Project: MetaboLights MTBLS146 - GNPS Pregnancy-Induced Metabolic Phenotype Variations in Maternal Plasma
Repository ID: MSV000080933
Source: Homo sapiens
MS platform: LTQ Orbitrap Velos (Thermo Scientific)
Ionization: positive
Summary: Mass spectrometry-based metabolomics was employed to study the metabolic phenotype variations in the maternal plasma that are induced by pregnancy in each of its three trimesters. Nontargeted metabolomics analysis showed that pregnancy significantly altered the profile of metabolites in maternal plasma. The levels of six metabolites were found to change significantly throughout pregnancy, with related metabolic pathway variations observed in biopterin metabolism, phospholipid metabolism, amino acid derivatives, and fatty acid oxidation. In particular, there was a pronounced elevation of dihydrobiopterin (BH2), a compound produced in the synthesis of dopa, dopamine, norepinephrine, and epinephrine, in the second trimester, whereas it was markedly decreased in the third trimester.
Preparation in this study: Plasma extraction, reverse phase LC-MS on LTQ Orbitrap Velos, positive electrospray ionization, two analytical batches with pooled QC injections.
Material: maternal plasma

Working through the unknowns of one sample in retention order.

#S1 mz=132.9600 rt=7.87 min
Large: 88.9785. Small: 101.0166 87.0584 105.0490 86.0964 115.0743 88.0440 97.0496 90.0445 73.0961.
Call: Reads as inorganic or metal-containing ion. This scan alone may not settle the call.

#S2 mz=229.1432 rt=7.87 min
Large: 211.1340 [C12H19O3+ loss of H2O] 147.0826 129.0823. Small: 193.1414 111.0995 83.1200 141.0934 101.1198 197.0064.
Call: Ion C12H21O4+, likely [M+H]+ of C12H20O4; structure open.

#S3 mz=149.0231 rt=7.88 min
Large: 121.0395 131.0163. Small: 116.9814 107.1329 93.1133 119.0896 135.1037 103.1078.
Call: Best ion formula, uncertain: C8H5O3+. This scan alone may not settle the call. Some main peaks are unassigned, so the spectrum may be mixed.

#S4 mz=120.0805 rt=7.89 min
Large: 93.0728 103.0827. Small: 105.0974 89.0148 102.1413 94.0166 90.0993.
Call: The ion is C8H10N+. This scan alone may not settle the call. Some main peaks are unassigned, so the spectrum may be mixed.

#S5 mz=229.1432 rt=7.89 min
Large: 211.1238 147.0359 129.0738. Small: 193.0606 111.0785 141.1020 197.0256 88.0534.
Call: The ion is C12H21O4+. This scan alone may not settle the call. Some main peaks are unassigned, so the spectrum may be mixed.

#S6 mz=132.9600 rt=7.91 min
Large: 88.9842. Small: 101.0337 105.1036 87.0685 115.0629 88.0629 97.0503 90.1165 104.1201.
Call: Reads as inorganic or metal-containing ion. This scan alone may not settle the call.

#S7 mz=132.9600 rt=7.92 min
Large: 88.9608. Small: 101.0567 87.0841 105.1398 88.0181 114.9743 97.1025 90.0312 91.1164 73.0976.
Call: Reads as inorganic or metal-containing ion. This scan alone may not settle the call.

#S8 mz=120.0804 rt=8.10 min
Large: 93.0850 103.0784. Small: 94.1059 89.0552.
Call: Best ion formula, uncertain: C8H10N+. This scan alone may not settle the call. Some main peaks are unassigned, so the spectrum may be mixed.

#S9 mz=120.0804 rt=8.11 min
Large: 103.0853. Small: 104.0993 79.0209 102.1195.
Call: Best ion formula, uncertain: C8H10N+. This scan alone may not settle the call. Some main peaks are unassigned, so the spectrum may be mixed.

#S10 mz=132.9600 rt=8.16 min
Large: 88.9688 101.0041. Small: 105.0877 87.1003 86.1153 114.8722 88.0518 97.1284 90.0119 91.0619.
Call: Reads as inorganic or metal-containing ion. This scan alone may not settle the call.

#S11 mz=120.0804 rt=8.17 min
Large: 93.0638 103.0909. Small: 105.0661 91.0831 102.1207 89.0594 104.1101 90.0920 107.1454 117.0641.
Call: Best ion formula, uncertain: C8H10N+. This scan alone may not settle the call. Some main peaks are unassigned, so the spectrum may be mixed.

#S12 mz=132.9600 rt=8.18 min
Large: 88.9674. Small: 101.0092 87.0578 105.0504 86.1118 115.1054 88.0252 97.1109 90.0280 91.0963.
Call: Reads as inorganic or metal-containing ion. This scan alone may not settle the call.

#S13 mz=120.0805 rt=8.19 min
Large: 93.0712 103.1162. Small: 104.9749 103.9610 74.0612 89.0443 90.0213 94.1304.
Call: Best ion formula, uncertain: C8H10N+. This scan alone may not settle the call. Some main peaks are unassigned, so the spectrum may be mixed.

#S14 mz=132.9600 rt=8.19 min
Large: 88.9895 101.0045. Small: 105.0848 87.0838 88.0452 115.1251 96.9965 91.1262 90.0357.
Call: Reads as inorganic or metal-containing ion. This scan alone may not settle the call.

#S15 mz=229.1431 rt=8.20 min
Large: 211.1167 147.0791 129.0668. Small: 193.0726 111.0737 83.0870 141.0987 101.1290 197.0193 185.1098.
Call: Best ion formula, uncertain: C12H21O4+. This scan alone may not settle the call. Some main peaks are unassigned, so the spectrum may be mixed.

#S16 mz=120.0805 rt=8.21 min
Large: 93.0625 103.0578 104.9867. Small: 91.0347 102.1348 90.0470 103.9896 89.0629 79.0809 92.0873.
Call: Best ion formula, uncertain: C8H10N+. This scan alone may not settle the call. Some main peaks are unassigned, so the spectrum may be mixed.

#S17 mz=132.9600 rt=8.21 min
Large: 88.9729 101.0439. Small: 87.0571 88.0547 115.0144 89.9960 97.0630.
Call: Reads as inorganic or metal-containing ion. This scan alone may not settle the call.

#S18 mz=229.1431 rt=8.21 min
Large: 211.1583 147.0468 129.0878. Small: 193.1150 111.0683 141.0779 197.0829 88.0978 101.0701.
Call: Best ion formula, uncertain: C12H21O4+. This scan alone may not settle the call. Some main peaks are unassigned, so the spectrum may be mixed.

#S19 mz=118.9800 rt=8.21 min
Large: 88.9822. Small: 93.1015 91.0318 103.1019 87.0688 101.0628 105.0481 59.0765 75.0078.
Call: Reads as inorganic or metal-containing ion. This scan alone may not settle the call.

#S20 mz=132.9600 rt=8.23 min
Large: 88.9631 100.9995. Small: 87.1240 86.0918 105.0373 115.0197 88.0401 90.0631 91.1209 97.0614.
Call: Reads as inorganic or metal-containing ion. This scan alone may not settle the call.

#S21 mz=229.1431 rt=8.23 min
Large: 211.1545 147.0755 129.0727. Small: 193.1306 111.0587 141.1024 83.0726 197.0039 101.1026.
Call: The ion is C12H21O4+. This scan alone may not settle the call. Some main peaks are unassigned, so the spectrum may be mixed.

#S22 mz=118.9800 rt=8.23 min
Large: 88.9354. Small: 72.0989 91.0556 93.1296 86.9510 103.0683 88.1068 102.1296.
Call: Reads as inorganic or metal-containing ion. This scan alone may not settle the call.
